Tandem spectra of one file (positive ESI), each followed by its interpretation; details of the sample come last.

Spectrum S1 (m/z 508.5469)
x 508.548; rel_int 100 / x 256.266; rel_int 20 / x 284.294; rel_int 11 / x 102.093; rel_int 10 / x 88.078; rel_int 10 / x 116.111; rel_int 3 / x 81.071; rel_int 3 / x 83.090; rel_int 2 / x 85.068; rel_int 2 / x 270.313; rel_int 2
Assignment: Ion formula probably C34H70NO+. This scan alone may not settle the call. Confidence 0.73. Eluted at 7.9 min.
Structure candidates for C34H69NO [M+H]+, most likely first: 0.24 N-octadecylhexadecanamide, CCCCCCCCCCCCCCCCCCNC(=O)CCCCCCCCCCCCCCC; 0.08 N-hexadecyloctadecanamide, CCCCCCCCCCCCCCCCCC(=O)NCCCCCCCCCCCCCCCC; 0.68 none of these

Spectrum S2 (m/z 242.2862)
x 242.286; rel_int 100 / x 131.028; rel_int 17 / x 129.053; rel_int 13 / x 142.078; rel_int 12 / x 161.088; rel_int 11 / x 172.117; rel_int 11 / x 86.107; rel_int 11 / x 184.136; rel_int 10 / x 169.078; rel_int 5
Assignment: Ion formula probably C16H36N+. This scan alone may not settle the call. Eluted at 8.4 min.

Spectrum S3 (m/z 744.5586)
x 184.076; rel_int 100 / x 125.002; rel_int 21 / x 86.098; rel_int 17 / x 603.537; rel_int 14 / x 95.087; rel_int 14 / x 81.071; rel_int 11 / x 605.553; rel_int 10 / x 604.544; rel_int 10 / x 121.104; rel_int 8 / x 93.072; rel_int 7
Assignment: Neutral losses: C2H8NO4P to 603.537. Main product ions: 603.537 C39H71O4+, 95.087 C7H11+, 86.098 C5H12N+. Ion formula probably C41H79NO8P+. Class: Glycerophospholipids. Confidence 0.76. Eluted at 8.5 min.

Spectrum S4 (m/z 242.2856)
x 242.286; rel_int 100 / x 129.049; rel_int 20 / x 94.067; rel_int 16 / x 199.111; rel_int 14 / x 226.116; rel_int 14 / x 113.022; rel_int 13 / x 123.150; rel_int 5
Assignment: Ion formula probably C16H36N+. This scan alone may not settle the call. Eluted at 8.5 min.

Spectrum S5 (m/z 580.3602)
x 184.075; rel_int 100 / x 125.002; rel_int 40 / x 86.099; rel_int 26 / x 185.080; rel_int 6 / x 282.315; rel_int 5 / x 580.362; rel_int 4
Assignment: Likely formula C28H54NO9P ([M+H]+, ion C28H55NO9P+). Class: Glycerophospholipids. Confidence 0.90. Eluted at 8.7 min.

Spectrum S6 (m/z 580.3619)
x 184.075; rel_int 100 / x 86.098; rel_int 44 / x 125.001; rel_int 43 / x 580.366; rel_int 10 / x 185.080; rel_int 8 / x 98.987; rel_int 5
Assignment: Likely formula C28H54NO9P ([M+H]+, ion C28H55NO9P+). Class: Glycerophospholipids. Confidence 0.91. Eluted at 8.7 min.

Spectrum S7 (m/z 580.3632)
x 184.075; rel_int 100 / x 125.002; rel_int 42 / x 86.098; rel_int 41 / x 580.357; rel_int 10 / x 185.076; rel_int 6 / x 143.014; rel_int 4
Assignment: Likely formula C28H54NO9P ([M+H]+, ion C28H55NO9P+). Class: Glycerophospholipids. This scan alone may not settle the call. Confidence 0.80. Eluted at 8.7 min.

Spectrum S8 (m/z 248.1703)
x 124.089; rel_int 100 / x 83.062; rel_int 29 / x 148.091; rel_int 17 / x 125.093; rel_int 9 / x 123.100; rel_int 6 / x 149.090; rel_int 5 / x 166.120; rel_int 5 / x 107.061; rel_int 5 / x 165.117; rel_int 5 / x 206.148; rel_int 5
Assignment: The ion is C12H19N6+. What was isolated is the M+1 isotope of that ion. Confidence 0.97. Eluted at 8.8 min.

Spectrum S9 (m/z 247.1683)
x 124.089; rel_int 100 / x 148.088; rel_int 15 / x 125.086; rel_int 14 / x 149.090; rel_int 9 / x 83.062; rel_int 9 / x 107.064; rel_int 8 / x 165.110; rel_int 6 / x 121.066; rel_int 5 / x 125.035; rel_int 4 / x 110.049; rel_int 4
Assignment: Ion formula probably C12H19N6+. This scan alone may not settle the call. Much of the strong signal is not assigned to this ion. Eluted at 8.8 min.

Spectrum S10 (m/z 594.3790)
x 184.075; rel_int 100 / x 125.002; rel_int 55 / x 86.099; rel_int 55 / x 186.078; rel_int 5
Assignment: Probably PC 21:1;O, C29H57NO9P, as [M]+. Confidence 0.82. Eluted at 8.8 min.

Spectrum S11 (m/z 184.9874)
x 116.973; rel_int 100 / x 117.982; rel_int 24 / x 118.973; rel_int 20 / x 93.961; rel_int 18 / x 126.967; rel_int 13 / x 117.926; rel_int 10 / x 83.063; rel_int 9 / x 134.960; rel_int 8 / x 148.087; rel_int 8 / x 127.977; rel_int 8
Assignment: Reads as inorganic or metal-containing ion. Confidence 0.80. Eluted at 8.8 min.

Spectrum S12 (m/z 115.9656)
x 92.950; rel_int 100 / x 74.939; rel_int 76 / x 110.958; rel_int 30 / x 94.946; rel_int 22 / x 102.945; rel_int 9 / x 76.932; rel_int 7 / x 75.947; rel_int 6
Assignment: Reads as inorganic or metal-containing ion. Confidence 0.80. Eluted at 8.8 min.

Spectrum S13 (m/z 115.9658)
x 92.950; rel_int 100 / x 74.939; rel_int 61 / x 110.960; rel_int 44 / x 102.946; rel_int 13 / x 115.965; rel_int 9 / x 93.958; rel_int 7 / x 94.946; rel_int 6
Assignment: Reads as inorganic or metal-containing ion. Confidence 0.80. Eluted at 8.9 min.

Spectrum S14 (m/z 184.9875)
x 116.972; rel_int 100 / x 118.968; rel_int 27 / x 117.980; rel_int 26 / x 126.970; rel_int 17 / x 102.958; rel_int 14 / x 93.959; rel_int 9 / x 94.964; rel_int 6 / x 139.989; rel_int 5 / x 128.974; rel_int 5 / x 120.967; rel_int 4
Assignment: Reads as inorganic or metal-containing ion. Confidence 0.80. Eluted at 8.9 min.

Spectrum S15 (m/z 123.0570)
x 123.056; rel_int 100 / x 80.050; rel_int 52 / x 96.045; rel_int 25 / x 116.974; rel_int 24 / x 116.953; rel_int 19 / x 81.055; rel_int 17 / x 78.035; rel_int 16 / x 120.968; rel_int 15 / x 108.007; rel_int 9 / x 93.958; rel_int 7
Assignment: Neutral losses: HCN to 96.045, HNCO to 80.050, CH3NO to 78.035. By mass alone: 80.050 C5H6N+. Eluted at 8.9 min.

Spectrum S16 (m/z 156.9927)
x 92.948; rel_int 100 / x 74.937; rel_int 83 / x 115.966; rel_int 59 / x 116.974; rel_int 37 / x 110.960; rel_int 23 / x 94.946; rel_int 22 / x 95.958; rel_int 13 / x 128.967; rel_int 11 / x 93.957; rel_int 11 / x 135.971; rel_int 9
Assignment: Reads as inorganic or metal-containing ion. Confidence 0.80. Eluted at 9.0 min.

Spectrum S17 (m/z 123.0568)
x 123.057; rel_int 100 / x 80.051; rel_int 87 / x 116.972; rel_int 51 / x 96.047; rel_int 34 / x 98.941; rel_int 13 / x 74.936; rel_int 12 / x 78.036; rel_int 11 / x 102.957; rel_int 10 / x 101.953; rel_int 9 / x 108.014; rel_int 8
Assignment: Neutral losses: HCN to 96.047, HNCO to 80.051, CH3NO to 78.036. The ion is C6H7N2O+. This scan alone may not settle the call. Eluted at 9.0 min.

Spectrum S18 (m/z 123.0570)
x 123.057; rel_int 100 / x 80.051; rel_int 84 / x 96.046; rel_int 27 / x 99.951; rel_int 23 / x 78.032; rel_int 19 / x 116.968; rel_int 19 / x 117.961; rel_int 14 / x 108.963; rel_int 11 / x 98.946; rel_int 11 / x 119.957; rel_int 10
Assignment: Neutral losses: HCN to 96.046, HNCO to 80.051. By mass alone: 80.051 C5H6N+. Eluted at 9.0 min.

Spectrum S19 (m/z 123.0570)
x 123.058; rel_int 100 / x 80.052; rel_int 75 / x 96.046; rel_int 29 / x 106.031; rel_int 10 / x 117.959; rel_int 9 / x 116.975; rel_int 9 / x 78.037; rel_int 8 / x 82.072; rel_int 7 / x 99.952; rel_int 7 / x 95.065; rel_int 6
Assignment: Neutral losses: NH3 to 106.031, HCN to 96.046, HNCO to 80.052, CH3NO to 78.037. By mass alone: 96.046 C5H6NO+. Eluted at 9.0 min.

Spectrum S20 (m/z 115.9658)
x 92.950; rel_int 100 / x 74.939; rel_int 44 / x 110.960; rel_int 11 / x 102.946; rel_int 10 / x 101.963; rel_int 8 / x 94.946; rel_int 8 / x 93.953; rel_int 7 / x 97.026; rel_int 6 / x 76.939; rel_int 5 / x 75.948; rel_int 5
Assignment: Reads as inorganic or metal-containing ion. Confidence 0.80. Eluted at 9.1 min.

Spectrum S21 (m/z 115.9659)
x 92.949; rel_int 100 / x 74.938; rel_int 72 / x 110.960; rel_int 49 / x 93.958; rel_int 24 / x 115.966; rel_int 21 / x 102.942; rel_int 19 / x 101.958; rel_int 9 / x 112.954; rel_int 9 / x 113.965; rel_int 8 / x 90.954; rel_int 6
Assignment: Reads as inorganic or metal-containing ion. Confidence 0.80. Eluted at 9.1 min.

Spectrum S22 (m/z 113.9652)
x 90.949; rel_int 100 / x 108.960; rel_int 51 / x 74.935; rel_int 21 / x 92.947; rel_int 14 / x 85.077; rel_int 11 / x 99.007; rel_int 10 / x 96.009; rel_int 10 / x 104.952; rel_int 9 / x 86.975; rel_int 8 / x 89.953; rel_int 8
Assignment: Reads as inorganic or metal-containing ion. This scan alone may not settle the call. Confidence 0.72. Eluted at 9.2 min.

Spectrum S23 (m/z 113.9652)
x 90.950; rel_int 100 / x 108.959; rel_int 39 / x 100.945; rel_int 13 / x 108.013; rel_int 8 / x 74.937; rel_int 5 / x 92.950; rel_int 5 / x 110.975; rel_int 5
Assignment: Reads as iron adduct ion (FeC2H4NO+). This scan alone may not settle the call. Confidence 0.94. Eluted at 9.2 min.

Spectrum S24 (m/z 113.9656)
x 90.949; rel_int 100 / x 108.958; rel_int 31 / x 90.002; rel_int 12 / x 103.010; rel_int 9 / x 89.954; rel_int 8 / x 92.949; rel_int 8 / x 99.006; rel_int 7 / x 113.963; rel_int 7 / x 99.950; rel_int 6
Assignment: Reads as iron adduct ion (FeC2H4NO+). Confidence 0.96. Eluted at 9.2 min.

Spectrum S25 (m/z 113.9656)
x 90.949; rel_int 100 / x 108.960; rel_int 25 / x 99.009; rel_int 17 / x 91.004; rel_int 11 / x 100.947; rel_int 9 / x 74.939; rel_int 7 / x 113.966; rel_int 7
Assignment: Reads as inorganic or metal-containing ion. This scan alone may not settle the call. Confidence 0.66. Eluted at 9.2 min.

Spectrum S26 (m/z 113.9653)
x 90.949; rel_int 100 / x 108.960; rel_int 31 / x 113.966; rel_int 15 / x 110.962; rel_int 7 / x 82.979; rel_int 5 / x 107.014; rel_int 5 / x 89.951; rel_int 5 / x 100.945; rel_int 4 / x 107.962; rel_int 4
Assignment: Reads as iron adduct ion (FeC2H4NO+). This scan alone may not settle the call. Confidence 0.94. Eluted at 9.3 min.

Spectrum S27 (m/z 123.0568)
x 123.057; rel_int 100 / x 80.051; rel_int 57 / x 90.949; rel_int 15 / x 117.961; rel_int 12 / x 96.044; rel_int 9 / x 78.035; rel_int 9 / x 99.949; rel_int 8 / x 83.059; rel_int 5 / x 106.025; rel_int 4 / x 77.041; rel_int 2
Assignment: Neutral losses: HNCO to 80.051, CH3NO to 78.035. Likely Nicotinamide, NC(=O)c1cccnc1 (C6H6N2O, [M+H]+). Class: Pyridines and derivatives. This scan alone may not settle the call. Confidence 0.81. Eluted at 9.3 min.
Structure candidates for C6H6N2O [M+H]+, most likely first: 0.81 Nicotinamide, NC(=O)c1cccnc1; 0.19 none of these

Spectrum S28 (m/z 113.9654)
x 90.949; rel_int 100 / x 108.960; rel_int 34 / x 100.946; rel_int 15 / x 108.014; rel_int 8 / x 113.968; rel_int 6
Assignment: Reads as iron adduct ion (FeC2H4NO+). This scan alone may not settle the call. Confidence 0.94. Eluted at 9.3 min.

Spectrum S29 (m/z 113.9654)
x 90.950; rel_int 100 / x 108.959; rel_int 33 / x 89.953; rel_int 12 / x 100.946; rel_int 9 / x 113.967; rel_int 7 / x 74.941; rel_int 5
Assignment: Reads as iron adduct ion (FeC2H4NO+). Confidence 0.96. Eluted at 9.4 min.

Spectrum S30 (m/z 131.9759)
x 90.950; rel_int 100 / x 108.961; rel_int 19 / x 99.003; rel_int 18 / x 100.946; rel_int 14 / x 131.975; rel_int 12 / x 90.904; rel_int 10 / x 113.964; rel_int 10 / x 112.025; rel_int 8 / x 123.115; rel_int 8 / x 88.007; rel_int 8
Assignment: Reads as inorganic or metal-containing ion. Confidence 0.80. Eluted at 9.4 min.

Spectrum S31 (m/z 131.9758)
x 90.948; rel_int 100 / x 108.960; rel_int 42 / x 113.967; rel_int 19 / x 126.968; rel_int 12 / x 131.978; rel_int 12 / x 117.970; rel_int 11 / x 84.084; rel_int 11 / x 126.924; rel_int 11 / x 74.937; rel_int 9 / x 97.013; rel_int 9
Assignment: Reads as inorganic or metal-containing ion. This scan alone may not settle the call. Confidence 0.78. Eluted at 9.4 min.

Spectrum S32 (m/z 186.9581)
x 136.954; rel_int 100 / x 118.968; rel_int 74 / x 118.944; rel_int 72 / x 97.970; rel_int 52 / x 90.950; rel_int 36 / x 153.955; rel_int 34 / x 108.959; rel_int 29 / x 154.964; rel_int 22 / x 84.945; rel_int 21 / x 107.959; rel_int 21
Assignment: Reads as inorganic or metal-containing ion. This scan alone may not settle the call. Confidence 0.75. Eluted at 9.5 min.

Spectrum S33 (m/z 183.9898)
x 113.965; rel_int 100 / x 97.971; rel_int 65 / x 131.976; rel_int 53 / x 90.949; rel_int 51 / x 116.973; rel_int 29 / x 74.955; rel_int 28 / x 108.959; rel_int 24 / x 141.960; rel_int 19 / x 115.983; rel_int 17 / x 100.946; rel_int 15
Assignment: Reads as inorganic or metal-containing ion. Confidence 0.80. Eluted at 9.5 min.

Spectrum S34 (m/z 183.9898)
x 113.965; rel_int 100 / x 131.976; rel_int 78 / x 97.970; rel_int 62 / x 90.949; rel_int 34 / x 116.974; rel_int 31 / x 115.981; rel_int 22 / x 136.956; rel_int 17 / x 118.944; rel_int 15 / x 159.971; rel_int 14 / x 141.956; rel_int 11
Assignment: Reads as inorganic or metal-containing ion. Confidence 0.80. Eluted at 9.5 min.

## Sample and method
Sample origin: Mus musculus
MS platform: maXis
Preparation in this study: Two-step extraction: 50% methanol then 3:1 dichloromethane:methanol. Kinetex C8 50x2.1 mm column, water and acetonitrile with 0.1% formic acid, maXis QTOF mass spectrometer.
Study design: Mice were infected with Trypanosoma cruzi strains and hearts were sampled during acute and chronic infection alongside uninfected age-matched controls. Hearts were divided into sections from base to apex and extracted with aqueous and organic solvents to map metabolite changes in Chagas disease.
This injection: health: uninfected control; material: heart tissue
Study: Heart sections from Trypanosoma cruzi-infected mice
